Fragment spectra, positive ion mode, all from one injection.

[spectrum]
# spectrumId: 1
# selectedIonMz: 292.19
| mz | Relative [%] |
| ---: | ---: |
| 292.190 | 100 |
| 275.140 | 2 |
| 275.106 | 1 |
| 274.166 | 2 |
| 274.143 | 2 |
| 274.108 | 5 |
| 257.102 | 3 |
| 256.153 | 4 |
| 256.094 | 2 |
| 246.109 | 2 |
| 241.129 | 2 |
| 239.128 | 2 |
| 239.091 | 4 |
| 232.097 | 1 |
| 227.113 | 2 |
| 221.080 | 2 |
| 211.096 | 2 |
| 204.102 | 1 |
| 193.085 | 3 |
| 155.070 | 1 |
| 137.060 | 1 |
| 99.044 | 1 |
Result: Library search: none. Formula: undetermined. Fragments with one fitting formula: 155.070 C8H11O3+, 99.044 C5H7O2+. Eluted at 2.6 min.

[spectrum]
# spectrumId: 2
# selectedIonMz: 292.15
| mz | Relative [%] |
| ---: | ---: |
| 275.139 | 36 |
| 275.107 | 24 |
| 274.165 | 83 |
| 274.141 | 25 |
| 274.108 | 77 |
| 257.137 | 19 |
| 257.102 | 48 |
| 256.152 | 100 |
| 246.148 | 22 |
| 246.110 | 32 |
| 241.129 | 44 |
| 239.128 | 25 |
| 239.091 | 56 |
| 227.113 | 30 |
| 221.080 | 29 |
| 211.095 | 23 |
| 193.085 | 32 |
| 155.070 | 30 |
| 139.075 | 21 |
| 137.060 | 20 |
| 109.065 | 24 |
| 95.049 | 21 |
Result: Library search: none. Formula: undetermined. Fragments with one fitting formula: 155.070 C8H11O3+, 139.075 C8H11O2+, 109.065 C7H9O+, 95.049 C6H7O+. Eluted at 2.6 min.

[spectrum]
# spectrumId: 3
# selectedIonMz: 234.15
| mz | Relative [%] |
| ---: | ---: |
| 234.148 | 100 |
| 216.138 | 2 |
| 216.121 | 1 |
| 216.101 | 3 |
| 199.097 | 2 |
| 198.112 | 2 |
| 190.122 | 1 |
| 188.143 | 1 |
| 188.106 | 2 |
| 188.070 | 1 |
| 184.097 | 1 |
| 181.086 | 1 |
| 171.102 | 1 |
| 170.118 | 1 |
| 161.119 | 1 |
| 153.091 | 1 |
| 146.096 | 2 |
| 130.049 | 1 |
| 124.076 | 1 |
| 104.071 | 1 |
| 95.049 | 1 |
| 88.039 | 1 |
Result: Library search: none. Formula: undetermined. Fragments with one fitting formula: 146.096 C10H12N+, 124.076 C7H10NO+, 104.071 C4H10NO2+, 95.049 C6H7O+, 88.039 C3H6NO2+. Eluted at 2.6 min.

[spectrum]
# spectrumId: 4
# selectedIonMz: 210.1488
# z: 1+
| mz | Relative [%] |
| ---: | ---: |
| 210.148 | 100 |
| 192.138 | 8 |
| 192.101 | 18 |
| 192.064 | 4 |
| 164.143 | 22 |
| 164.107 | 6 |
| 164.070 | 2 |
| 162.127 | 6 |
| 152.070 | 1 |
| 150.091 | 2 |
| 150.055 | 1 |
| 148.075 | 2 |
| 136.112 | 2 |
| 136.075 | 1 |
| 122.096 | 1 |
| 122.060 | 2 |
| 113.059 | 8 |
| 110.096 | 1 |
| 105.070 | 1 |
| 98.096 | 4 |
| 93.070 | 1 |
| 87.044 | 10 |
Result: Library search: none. Formula: undetermined. Fragments with one fitting formula: 164.143 C11H18N+, 164.107 C10H14NO+, 162.127 C11H16N+, 150.091 C9H12NO+, 136.112 C9H14N+, 122.060 C7H8NO+, 113.059 C6H9O2+, 110.096 C7H12N+, 98.096 C6H12N+, 87.044 C4H7O2+. Eluted at 2.6 min.

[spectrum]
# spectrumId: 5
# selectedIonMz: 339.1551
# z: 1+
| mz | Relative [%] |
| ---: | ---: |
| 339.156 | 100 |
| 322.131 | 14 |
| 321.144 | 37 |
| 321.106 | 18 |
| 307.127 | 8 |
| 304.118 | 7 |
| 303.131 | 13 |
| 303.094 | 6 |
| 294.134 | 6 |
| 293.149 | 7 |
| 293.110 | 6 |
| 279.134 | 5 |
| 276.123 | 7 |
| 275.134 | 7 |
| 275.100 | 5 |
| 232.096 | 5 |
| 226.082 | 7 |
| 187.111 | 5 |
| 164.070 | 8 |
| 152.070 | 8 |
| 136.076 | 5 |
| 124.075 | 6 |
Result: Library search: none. Formula: undetermined. Fragments with one fitting formula: 152.070 C8H10NO2+, 136.076 C8H10NO+, 124.075 C7H10NO+. Eluted at 2.6 min.

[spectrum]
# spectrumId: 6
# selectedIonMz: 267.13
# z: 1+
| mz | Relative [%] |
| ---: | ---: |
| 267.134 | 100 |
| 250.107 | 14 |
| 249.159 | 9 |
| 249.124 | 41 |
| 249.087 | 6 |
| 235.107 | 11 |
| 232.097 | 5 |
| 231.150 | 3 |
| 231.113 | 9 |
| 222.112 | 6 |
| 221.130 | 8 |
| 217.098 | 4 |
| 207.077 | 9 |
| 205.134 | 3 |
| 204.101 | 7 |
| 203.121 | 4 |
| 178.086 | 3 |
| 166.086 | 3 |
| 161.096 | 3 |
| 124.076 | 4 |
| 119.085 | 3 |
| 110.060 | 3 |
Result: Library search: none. Formula: undetermined. Fragments with one fitting formula: 124.076 C7H10NO+, 110.060 C6H8NO+. Eluted at 2.6 min.

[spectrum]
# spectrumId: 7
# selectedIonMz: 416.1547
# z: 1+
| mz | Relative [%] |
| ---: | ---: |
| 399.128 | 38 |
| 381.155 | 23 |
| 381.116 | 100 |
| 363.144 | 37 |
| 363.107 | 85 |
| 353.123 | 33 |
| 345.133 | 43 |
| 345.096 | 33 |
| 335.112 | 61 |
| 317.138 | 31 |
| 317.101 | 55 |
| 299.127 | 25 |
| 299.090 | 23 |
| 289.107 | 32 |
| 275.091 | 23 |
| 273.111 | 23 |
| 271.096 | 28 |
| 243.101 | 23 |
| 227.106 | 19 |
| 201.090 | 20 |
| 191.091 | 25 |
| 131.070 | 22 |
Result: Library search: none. Formula: undetermined. Fragments with one fitting formula: 131.070 C6H11O3+. Eluted at 2.7 min.

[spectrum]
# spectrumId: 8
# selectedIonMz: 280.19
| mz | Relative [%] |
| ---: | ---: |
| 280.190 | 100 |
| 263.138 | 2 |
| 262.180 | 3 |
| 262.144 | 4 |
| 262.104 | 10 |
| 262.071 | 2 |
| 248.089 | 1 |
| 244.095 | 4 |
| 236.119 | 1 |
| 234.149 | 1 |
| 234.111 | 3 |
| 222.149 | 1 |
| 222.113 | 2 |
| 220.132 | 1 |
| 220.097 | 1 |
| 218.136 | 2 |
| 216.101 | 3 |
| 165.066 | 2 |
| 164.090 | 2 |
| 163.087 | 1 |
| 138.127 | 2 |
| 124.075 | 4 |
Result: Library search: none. Formula: undetermined. Fragments with one fitting formula: 138.127 C9H16N+, 124.075 C7H10NO+. Eluted at 2.7 min.
